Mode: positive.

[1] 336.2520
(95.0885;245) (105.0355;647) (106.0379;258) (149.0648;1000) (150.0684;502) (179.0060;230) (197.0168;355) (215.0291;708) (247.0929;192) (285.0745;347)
Tentative composition C20H34NO3+. A better scan would help confirm this. Much of the strong signal is not assigned to this ion. RT = 6.2 min

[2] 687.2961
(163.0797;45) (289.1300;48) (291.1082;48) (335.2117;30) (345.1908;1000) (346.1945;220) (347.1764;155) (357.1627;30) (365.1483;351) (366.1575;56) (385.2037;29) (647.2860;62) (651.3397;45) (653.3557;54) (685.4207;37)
Unknown. RT = 6.6 min

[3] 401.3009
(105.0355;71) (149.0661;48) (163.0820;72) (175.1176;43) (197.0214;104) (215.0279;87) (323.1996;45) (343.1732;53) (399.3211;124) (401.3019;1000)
Tentative composition C26H41O3+. A better scan would help confirm this. RT = 6.6 min

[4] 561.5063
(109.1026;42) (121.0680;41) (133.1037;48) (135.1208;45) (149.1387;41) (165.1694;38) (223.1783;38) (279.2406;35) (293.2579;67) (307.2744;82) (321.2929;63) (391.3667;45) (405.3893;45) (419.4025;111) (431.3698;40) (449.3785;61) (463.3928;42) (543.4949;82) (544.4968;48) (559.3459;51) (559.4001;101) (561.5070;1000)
Neutral losses: H2O to 543.4949. Low-mass fragments fit 149.1387 C5H17N4O+, 109.1026 C8H13+. RT = 6.8 min

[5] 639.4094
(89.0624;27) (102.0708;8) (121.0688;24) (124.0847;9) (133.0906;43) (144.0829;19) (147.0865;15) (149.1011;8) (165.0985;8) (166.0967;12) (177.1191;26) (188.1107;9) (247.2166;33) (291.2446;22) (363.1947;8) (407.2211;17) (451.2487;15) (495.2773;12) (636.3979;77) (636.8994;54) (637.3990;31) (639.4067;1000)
Tentative composition C33H60NaO10+. A better scan would help confirm this. RT = 7.0 min

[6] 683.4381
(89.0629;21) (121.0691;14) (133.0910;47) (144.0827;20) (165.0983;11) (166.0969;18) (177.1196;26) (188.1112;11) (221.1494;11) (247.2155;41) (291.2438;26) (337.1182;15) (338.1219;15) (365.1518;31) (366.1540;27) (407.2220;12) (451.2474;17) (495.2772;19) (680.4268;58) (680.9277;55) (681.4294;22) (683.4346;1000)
Tentative composition C35H64NaO11+. A better scan would help confirm this. RT = 7.0 min

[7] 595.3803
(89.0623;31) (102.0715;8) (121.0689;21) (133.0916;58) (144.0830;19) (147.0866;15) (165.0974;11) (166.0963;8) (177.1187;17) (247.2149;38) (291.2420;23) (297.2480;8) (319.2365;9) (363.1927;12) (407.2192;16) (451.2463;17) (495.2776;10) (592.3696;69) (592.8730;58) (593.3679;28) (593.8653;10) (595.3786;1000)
Tentative composition C31H56NaO9+. A better scan would help confirm this. RT = 7.0 min

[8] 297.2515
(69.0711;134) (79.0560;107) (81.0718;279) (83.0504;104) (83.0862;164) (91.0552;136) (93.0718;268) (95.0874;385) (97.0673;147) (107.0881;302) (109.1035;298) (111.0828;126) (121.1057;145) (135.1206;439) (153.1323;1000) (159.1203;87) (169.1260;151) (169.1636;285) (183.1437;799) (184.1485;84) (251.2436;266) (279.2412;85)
Low-mass fragments fit 95.0874 C7H11+, 93.0718 C7H9+, 83.0862 C6H11+, 81.0718 C6H9+, 79.0560 C6H7+, 69.0711 C5H9+. RT = 7.1 min

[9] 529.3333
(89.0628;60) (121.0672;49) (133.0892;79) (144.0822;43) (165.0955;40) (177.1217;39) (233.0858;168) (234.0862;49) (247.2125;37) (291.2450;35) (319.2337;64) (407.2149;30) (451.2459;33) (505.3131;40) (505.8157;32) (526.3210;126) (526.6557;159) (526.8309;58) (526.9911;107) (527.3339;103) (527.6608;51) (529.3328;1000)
Tentative composition C26H51NaO7P+. This ion alone may not settle the call. RT = 7.1 min

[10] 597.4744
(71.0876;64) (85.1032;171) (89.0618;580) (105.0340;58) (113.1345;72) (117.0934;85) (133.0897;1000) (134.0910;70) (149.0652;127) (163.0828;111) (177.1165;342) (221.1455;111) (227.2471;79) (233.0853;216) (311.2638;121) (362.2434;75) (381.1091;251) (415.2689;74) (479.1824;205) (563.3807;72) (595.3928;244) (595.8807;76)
Low-mass fragments fit 113.1345 C8H17+, 89.0618 C4H9O2+, 85.1032 C6H13+. RT = 7.3 min

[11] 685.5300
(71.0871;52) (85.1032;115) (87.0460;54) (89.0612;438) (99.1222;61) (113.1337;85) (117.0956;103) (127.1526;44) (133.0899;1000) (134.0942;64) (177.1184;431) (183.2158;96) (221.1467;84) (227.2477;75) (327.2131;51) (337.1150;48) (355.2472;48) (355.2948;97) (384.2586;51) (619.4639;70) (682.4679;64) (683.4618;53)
Low-mass fragments fit 113.1337 C8H17+, 89.0612 C4H9O2+, 87.0460 C4H7O2+, 85.1032 C6H13+, 71.0871 C5H11+. RT = 7.4 min

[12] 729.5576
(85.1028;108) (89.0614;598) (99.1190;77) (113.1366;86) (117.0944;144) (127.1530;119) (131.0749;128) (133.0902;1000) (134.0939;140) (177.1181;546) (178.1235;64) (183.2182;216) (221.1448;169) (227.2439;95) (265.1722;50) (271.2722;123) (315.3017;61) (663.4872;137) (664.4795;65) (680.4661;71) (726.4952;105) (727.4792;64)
Low-mass fragments fit 89.0614 C4H9O2+, 85.1028 C6H13+. RT = 7.4 min

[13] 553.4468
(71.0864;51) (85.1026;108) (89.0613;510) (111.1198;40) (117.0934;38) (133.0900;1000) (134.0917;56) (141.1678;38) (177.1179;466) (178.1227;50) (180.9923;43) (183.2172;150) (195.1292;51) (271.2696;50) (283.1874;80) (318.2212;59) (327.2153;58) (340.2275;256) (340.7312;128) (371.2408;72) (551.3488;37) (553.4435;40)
Tentative composition C28H61N2O8+. This ion alone may not settle the call. RT = 7.4 min.
Peak formulas, by exact mass: 553.4435 precursor | 371.2408 C15H35N2O8+ | 327.2153 C13H31N2O7+ | 283.1874 C11H27N2O6+ | 85.1026 C6H13+ | 71.0864 C5H11+

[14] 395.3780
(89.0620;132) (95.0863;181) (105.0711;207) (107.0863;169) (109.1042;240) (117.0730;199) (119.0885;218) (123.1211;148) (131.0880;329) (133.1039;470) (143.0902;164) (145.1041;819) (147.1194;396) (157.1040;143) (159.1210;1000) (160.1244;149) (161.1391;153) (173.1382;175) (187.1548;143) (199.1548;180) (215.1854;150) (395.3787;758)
Low-mass fragments fit 161.1391 C6H17N4O+, 107.0863 C8H11+, 95.0863 C7H11+. RT = 7.8 min

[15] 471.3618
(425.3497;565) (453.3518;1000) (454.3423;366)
Tentative composition C29H47N2O3+. A better scan would help confirm this. RT = 7.9 min.
Peak formulas, by exact mass: 453.3518 C29H45N2O2+ | 425.3497 C28H45N2O+

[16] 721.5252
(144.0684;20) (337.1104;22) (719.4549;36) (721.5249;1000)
Composition C40H74NaO9+; not identified further. This ion alone may not settle the call. RT = 7.9 min

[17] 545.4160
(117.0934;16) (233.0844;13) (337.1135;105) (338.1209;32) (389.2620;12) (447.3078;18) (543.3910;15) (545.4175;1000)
Tentative composition C32H58NaO5+. This ion alone may not settle the call. RT = 7.9 min

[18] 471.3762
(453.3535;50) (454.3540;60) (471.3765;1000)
Tentative composition C29H52NaO3+. This ion alone may not settle the call. RT = 7.9 min

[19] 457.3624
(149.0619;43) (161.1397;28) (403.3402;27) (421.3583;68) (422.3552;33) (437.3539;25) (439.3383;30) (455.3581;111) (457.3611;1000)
Neutral losses: HF to 437.3539. Low-mass fragments fit 161.1397 C6H17N4O+. RT = 8.2 min

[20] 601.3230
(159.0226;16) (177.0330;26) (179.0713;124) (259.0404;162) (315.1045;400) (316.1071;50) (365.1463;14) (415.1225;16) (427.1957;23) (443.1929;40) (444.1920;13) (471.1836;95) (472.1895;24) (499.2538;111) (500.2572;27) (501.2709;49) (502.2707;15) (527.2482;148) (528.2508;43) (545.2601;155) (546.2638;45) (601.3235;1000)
Neutral losses: C4H8 to 545.2601. Formula candidates: C30H49O12+ 0.35. RT = 8.2 min

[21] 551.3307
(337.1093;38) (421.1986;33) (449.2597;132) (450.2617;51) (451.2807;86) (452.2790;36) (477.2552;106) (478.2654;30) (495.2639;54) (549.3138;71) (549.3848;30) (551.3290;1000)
Tentative composition C33H44FN2O4+. A better scan would help confirm this. RT = 8.4 min.
Peak formulas, by exact mass: 551.3290 precursor | 495.2639 C29H36FN2O4+ | 477.2552 C29H34FN2O3+
Possible structures for C33H43FN2O4 [M+H]+ (probability): Cc1nc2c(cc(C3CCC(C)(C)CC3)n2C)c(-c2cc(F)c3c(c2C)CCCO3)c1C(OC(C)(C)C)C(=O)O: 0.27 | other: 0.73

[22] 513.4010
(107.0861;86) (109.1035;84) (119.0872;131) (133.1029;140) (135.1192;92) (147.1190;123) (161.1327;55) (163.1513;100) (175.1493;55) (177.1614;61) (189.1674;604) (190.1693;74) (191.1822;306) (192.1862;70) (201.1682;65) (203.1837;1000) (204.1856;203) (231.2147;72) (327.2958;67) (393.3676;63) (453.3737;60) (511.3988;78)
Tentative composition C33H53O4+. Much of the strong signal is not assigned to this ion. RT = 8.8 min

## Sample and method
Organism: Homo sapiens
Instrument: maXis
Preparation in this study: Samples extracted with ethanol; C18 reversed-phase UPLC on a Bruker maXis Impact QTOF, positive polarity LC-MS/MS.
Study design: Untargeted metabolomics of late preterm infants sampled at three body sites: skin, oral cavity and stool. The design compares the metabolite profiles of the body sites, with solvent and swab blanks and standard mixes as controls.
Material: skin swab
Clinical group: healthy late preterm infant
Method: C18 RP-UPLC maXis Impact positive mode
